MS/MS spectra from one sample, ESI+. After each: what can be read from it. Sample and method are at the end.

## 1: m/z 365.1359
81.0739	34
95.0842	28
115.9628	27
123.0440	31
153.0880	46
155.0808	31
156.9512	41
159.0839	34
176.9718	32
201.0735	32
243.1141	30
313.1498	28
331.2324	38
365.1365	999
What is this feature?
Tentative composition C20H22NaO5+. Elutes at 8.7 min.

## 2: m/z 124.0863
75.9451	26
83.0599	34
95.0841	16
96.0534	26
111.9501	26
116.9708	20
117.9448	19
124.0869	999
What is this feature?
The ion is C6H10N3+. A better scan would help confirm this. Elutes at 8.7 min.

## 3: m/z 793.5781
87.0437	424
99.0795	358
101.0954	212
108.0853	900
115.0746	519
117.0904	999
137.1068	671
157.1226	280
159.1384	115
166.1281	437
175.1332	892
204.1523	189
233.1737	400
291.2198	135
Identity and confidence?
By mass alone: 157.1226 C9H17O2+, 137.1068 C8H13N2+, 87.0437 C4H7O2+. Elutes at 8.7 min.

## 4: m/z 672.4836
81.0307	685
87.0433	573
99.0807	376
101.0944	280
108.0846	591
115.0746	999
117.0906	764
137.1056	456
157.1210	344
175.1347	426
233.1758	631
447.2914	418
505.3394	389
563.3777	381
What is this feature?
By mass alone: 117.0906 C6H13O2+, 99.0807 C6H11O+, 87.0433 C4H7O2+. Elutes at 8.8 min.

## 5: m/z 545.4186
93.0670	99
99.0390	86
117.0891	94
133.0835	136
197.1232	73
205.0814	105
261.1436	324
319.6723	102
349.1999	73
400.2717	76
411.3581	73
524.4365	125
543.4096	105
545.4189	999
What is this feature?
No confident match or formula. Elutes at 8.8 min.

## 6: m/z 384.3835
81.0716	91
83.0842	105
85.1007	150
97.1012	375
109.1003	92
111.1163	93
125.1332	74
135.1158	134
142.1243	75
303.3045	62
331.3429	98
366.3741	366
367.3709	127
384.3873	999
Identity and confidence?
By mass alone: 111.1163 C8H15+, 109.1003 C8H13+, 97.1012 C7H13+, 85.1007 C6H13+. Elutes at 8.8 min.

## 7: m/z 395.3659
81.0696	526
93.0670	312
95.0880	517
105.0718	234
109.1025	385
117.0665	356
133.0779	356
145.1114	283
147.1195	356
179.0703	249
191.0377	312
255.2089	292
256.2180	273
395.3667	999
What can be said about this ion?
Tentative composition C29H47+. A better scan would help confirm this. Much of the strong signal is not assigned to this ion. Elutes at 8.8 min.

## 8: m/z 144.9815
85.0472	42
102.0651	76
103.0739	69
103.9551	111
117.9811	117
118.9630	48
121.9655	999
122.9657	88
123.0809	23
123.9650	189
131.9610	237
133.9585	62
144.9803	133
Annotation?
Likely inorganic or metal-containing ion. Elutes at 8.8 min.

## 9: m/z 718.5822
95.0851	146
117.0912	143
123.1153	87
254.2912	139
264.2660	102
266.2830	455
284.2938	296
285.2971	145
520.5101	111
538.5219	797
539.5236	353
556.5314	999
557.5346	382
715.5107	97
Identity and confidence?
Tentatively the lipid HexCer 34:0;O3 (C40H79NO9, [M+H]+). Elutes at 8.9 min.
Assigned peaks: 556.5314 C34H70NO4+; 520.5101 C34H66NO2+; 284.2938 C18H38NO+; 266.2830 C18H36N+; 117.0912 C6H13O2+; 95.0851 C7H11+

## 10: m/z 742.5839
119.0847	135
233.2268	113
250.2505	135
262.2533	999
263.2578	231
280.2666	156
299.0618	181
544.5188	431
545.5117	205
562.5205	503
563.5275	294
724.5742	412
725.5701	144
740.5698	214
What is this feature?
Likely formula C42H79NO9 ([M+H]+, ion C42H80NO9+). Elutes at 8.9 min.
Assigned peaks: 724.5742 C42H78NO8+ loss of H2O; 562.5205 C36H68NO3+; 545.5117 C33H69O5+; 544.5188 C37H68O2+•; 262.2533 C18H32N+; 233.2268 C17H29+; 119.0847 C9H11+

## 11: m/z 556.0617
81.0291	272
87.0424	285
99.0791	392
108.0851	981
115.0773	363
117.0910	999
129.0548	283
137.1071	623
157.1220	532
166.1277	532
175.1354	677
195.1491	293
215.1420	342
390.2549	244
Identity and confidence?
Tentative composition C22H18Cl2F6N3O3+. A better scan would help confirm this. Elutes at 8.9 min.
Assigned peaks: 157.1220 C9H17O2+; 137.1071 C8H13N2+; 129.0548 C6H9O3+; 117.0910 C6H13O2+
Structure candidates for C22H17Cl2F6N3O3 [M+H]+, most likely first: Fluralaner, Cc1cc(C2=NOC(c3cc(Cl)cc(Cl)c3)(C(F)(F)F)C2)ccc1C(=O)NCC(O)=NCC(F)(F)F: 0.16; none of these: 0.84

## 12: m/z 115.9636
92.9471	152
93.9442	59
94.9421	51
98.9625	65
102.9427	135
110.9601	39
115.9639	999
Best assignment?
Likely inorganic or metal-containing ion. Elutes at 9.0 min.

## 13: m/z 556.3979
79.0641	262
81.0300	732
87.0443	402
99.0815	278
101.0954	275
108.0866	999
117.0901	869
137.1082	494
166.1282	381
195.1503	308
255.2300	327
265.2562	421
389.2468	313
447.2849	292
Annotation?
By mass alone: 87.0443 C4H7O2+. Elutes at 9.0 min.

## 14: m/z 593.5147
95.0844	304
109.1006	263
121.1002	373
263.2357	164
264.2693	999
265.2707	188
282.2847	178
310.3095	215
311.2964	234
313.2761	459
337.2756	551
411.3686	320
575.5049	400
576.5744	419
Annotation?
Tentative composition C37H69O5+. Elutes at 9.0 min.

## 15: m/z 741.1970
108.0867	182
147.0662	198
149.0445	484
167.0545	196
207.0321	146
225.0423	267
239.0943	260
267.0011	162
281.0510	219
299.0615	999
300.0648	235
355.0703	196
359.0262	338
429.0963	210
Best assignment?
By mass alone: 147.0662 C7H7N4+. Elutes at 9.0 min.

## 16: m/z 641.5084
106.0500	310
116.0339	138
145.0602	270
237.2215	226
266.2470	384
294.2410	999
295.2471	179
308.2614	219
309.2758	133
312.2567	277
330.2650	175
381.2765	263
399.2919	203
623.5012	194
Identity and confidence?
Likely formula C36H68N2O7 ([M+H]+, ion C36H69N2O7+). Elutes at 9.0 min.
Assigned peaks: 330.2650 C21H34N2O+•; 312.2567 C21H32N2+•; 294.2410 C18H32NO2+; 266.2470 C17H32NO+; 237.2215 C16H29O+; 145.0602 C5H9N2O3+; 116.0339 C4H6NO3+; 106.0500 C3H8NO3+
Structure candidates for C36H68N2O7 [M+H]+, most likely first: CC(C)CCCCCCCCCCCC(=O)OC(CCCCCCCCCCC(C)C)CC(=O)NCC(=O)NC(CO)C(=O)O: 0.13; NAGlySer 15:0/16:0, CCCCCCCCCCCCCCC(=O)OC(CCCCCCCC)CCCCCCC(=O)NCC(=O)NC(CO)C(=O)O: 0.11; Topostin D (D640), CCCCCCCCCCCCCC(CC(=O)NCC(=O)NC(CO)C(=O)O)OC(=O)CCCCCCCCCCCC(C)C: 0.09; none of these: 0.67

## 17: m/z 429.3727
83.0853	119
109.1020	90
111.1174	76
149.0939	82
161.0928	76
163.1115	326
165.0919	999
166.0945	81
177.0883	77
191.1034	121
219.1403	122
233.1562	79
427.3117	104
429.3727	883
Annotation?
The ion is C29H49O2+. Elutes at 9.0 min.

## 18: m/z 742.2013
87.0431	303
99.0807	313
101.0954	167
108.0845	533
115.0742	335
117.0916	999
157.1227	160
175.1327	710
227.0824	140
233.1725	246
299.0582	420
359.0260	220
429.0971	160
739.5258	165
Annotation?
Likely siloxane background ion. A better scan would help confirm this. Elutes at 9.0 min.

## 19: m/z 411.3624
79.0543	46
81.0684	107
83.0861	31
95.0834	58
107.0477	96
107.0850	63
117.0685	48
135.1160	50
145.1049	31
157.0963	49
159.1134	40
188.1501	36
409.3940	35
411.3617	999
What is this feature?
Tentative composition C29H47O+. Elutes at 9.1 min.

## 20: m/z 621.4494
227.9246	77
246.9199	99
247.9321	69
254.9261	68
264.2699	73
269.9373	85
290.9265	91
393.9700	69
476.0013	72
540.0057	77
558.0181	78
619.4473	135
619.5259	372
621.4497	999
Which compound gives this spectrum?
Tentative composition C38H62NaO5+. Another ion of the same compound would help confirm this. Elutes at 9.1 min.

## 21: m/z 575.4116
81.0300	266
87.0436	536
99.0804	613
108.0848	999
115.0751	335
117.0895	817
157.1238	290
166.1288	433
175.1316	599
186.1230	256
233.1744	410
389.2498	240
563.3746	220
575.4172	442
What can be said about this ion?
By mass alone: 115.0751 C6H11O2+, 99.0804 C6H11O+, 87.0436 C4H7O2+. Elutes at 9.1 min.

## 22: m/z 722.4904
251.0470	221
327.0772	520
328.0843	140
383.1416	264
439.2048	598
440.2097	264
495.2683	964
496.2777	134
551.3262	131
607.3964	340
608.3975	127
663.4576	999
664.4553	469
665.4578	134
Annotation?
Unassigned. Elutes at 9.2 min.

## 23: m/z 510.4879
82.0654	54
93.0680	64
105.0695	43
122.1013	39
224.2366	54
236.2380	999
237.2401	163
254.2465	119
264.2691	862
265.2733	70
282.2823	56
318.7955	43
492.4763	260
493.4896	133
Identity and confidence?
The ion is C32H64NO3+. Elutes at 9.2 min.

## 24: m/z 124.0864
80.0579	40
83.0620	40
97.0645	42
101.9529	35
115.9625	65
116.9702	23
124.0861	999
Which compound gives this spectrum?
The ion is C6H10N3+. A better scan would help confirm this. Elutes at 9.3 min.

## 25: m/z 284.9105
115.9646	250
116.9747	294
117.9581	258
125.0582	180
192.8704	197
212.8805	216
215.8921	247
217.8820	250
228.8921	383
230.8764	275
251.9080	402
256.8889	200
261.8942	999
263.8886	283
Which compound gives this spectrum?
Likely inorganic or metal-containing ion. Elutes at 9.3 min.

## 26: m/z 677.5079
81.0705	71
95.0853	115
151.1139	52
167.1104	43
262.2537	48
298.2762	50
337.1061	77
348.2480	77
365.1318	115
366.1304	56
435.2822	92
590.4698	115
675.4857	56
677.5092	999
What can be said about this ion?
Tentative composition C37H70N2NaO7+. Another ion of the same compound would help confirm this. Elutes at 9.3 min.

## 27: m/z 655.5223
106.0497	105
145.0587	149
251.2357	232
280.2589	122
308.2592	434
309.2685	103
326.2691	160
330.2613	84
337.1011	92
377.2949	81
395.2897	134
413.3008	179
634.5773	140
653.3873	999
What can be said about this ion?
Tentative composition C37H71N2O7+. A better scan would help confirm this. Elutes at 9.3 min.

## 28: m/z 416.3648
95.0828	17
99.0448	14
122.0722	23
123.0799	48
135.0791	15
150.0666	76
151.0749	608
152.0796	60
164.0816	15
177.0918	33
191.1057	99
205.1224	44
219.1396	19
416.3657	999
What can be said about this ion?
Formula candidates: C24H51NO2P+, score 0.11. Elutes at 9.3 min.

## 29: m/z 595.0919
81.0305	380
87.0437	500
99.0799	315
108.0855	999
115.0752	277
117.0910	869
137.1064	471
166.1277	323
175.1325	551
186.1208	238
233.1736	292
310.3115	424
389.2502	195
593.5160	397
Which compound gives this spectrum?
By mass alone: 137.1064 C8H13N2+, 117.0910 C6H13O2+, 115.0752 C6H11O2+, 87.0437 C4H7O2+. Elutes at 9.4 min.

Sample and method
Sample origin: Homo sapiens
Instrument: maXis
Material: stool
Extract: ethanol extraction
Recent antibiotic use: <1 month
Study: CMI - UVA Fecal Metabolomics 10.11.2018
MassIVE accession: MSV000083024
